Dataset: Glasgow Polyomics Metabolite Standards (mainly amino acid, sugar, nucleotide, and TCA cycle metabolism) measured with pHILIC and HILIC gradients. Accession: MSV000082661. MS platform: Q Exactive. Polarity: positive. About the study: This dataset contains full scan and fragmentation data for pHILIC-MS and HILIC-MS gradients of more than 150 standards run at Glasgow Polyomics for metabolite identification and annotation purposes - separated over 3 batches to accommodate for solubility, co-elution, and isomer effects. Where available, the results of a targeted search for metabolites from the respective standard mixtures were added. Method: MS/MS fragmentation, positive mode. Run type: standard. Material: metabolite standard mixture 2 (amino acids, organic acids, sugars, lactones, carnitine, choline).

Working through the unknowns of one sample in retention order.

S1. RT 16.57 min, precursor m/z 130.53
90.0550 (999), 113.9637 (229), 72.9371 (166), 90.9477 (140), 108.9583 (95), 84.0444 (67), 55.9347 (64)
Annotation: No formula scored well. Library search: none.

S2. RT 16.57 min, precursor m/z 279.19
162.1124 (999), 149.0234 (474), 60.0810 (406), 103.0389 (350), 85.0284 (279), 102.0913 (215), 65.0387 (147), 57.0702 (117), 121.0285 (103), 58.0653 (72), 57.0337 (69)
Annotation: Low-mass fragments fit 162.1124 C7H16NO3+, 103.0389 C4H7O3+, 102.0913 C5H12NO+, 65.0387 C5H5+, 60.0810 C3H10N+, 58.0653 C3H8N+, 57.0702 C4H9+, 57.0337 C3H5O+. No formula scored well. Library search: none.

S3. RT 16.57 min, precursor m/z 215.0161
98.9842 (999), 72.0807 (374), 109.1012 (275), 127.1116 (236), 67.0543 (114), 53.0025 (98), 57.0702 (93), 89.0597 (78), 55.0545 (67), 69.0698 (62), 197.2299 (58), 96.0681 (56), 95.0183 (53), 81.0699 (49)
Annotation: No formula scored well. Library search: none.

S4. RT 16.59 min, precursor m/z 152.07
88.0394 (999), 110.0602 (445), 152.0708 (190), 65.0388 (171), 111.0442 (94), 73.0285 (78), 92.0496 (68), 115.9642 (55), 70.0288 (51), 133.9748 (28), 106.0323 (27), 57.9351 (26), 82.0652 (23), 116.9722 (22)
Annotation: Low-mass fragments fit 111.0442 C6H7O2+, 110.0602 C6H8NO+, 92.0496 C6H6N+, 88.0394 C3H6NO2+, 73.0285 C3H5O2+, 70.0288 C3H4NO+, 65.0388 C5H5+. No formula scored well. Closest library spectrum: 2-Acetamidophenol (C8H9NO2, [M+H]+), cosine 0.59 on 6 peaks; too weak to name it.

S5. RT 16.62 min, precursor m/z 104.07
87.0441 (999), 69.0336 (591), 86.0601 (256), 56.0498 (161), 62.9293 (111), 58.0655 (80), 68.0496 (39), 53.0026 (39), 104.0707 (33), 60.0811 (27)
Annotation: Low-mass fragments fit 87.0441 C4H7O2+, 86.0601 C4H8NO+, 58.0655 C3H8N+, 56.0498 C3H6N+. No formula scored well. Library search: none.

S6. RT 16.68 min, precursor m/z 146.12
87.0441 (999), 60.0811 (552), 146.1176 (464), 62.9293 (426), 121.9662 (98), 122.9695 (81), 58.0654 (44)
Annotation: No formula scored well. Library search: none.

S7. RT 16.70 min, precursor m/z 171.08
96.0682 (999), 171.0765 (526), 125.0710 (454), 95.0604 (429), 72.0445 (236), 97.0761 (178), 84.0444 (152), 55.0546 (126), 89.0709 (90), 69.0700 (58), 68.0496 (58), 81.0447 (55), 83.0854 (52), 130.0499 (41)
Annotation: Low-mass fragments fit 69.0700 C5H9+, 55.0546 C4H7+. No formula scored well. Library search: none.

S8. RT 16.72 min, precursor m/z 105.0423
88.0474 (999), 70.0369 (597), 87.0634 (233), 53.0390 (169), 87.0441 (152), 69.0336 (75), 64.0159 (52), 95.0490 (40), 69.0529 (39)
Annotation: Low-mass fragments fit 53.0390 C4H5+. No formula scored well. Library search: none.

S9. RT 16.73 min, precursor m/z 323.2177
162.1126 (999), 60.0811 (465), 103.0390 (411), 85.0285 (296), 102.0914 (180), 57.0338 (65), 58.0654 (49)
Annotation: Possibly a dimer of the ion at 162.1126. Low-mass fragments fit 162.1126 C7H16NO3+, 103.0390 C4H7O3+, 102.0914 C5H12NO+, 85.0285 C4H5O2+, 60.0811 C3H10N+, 57.0338 C3H5O+. Possible markers: 85.0285 (the acylcarnitine marker). No formula scored well. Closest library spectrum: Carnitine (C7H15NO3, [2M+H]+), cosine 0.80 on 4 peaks; too weak to name it.

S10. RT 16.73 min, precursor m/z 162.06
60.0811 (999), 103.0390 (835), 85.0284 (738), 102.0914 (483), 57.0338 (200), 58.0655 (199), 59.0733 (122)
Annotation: Low-mass fragments fit 102.0914 C5H12NO+, 85.0284 C4H5O2+, 60.0811 C3H10N+, 58.0655 C3H8N+, 57.0338 C3H5O+. Possible markers: 85.0284 (the acylcarnitine marker). No formula scored well. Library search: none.

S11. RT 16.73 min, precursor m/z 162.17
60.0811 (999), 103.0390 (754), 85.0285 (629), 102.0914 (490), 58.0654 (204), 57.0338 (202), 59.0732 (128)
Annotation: No formula scored well. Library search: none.

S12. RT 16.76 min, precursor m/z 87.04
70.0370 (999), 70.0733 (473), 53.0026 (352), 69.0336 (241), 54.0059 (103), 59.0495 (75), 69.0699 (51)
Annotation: No formula scored well. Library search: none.

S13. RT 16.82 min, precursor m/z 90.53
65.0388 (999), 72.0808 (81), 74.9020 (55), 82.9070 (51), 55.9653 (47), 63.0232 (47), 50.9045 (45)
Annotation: No formula scored well. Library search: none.

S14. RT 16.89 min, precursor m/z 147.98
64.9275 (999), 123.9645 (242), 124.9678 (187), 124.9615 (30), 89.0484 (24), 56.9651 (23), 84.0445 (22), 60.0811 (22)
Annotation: Reads as inorganic or metal-containing ion.

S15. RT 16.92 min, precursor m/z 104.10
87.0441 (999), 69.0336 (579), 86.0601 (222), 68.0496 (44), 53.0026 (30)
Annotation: No formula scored well. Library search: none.

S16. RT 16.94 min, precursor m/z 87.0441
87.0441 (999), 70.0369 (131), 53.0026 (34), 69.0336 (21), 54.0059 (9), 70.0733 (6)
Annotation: Low-mass fragments fit 69.0336 C4H5O+. No formula scored well. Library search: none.

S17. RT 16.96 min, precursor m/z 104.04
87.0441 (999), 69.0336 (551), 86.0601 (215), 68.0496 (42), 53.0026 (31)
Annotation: No formula scored well. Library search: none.

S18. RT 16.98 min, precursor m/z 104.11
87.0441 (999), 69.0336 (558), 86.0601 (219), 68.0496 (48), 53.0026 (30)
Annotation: No formula scored well. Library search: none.

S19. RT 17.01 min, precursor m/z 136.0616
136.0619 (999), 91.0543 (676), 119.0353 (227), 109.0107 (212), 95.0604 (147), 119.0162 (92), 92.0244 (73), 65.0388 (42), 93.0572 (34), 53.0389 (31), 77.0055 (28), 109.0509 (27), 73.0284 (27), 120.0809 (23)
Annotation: Low-mass fragments fit 119.0353 C5H3N4+, 95.0604 C5H7N2+, 92.0244 C4H2N3+, 91.0543 C7H7+, 65.0388 C5H5+. Possible markers: 91.0543 (benzyl or tropylium). No formula scored well. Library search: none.

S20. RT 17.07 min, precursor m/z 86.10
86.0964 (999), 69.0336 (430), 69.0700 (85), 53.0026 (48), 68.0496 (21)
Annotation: No formula scored well. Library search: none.

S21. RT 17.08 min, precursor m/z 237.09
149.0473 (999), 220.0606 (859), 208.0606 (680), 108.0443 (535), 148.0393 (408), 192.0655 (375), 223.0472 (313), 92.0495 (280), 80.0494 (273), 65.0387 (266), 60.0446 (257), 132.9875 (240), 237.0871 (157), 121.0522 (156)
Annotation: Low-mass fragments fit 92.0495 C6H6N+, 80.0494 C5H6N+, 65.0387 C5H5+, 60.0446 C2H6NO+. No formula scored well. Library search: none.

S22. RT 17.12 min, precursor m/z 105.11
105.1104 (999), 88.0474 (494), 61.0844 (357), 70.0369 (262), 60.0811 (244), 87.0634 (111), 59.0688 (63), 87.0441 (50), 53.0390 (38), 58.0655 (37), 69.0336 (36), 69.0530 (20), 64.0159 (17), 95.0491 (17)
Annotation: Tentative composition C5H14NO+. The selected precursor is its M+1 isotope peak.

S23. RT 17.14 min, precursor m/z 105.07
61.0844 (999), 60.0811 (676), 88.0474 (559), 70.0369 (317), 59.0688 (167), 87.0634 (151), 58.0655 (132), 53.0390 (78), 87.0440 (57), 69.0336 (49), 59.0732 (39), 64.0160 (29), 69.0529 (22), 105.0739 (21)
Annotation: Low-mass fragments fit 53.0390 C4H5+. No formula scored well. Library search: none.

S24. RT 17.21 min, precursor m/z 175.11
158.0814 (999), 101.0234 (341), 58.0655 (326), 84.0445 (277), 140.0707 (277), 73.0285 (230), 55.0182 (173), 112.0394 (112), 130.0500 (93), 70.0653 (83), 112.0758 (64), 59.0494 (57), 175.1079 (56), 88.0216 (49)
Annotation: Low-mass fragments fit 59.0494 C3H7O+, 58.0655 C3H8N+, 55.0182 C3H3O+. No formula scored well. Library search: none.

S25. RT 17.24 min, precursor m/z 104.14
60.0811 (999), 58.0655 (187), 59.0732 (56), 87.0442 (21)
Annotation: No formula scored well. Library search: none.

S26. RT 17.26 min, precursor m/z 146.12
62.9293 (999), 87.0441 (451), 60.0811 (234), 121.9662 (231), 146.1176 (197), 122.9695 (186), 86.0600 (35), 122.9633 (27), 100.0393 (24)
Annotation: No formula scored well. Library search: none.

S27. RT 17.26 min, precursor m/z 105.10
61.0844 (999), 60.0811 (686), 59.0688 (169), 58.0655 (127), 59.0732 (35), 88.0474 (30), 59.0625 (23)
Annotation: No formula scored well. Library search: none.

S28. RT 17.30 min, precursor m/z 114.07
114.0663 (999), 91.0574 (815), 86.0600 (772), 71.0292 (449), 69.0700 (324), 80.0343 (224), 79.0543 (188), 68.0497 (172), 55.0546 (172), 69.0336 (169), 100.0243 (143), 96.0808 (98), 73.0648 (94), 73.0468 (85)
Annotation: No formula scored well. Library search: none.

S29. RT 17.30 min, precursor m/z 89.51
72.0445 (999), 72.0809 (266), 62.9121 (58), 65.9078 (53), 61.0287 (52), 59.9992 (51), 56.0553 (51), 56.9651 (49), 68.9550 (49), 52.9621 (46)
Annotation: No formula scored well. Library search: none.
